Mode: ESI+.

{"title": "F1", "pepmass": 562.2549, "moz": [356.1277,86.0964,296.1970,348.1403,197.1285,441.2168,215.1027,249.0718,215.1391,429.2346,469.2119,191.0816,173.1285,336.1589,233.1319,187.1442,544.2441,207.1003], "I": [100,70,67,63,62,47,46,42,41,41,40,37,35,29,29,28,26,24], "label": ["C15H22N3O5S+","C5H12N+","C15H26N3O3+","C13H22N3O8+","C10H17N2O2+","C20H33N4O5S+","C9H15N2O4+","C8H13N2O7+","C10H19N2O3+","C19H33N4O7+","C21H33N4O6S+ (loss of C2H7NO3)","C10H11N2O2+","C8H17N2O2+","","","C9H19N2O2+","C23H38N5O8S+ (loss of H2O)","C10H13N3O2+•"]}
Result: Likely formula C23H39N5O9S ([M+H]+, ion C23H40N5O9S+). This scan alone may not settle the call. Eluted at 3.7 min.

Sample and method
Source: Escherichia coli
MS platform: Orbitrap Fusion Lumos
Preparation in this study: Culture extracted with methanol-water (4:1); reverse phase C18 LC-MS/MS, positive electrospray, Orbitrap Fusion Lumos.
Sample: method: C18 reverse phase, positive ESI, Orbitrap Fusion Lumos; treatment: untreated; material: bacterial culture; genotype: expressing Bifidobacterium bile salt hydrolase; extract: methanol-water (4:1); bile acid set: conjugated (TG); strain: BL21(DE3)
Dataset: Bile salt hydrolase (BSH) recombinant Escherichia coli treated with Cholic acid / Deoxycholic acid, and Taurocholic acid / Glyocholic acid
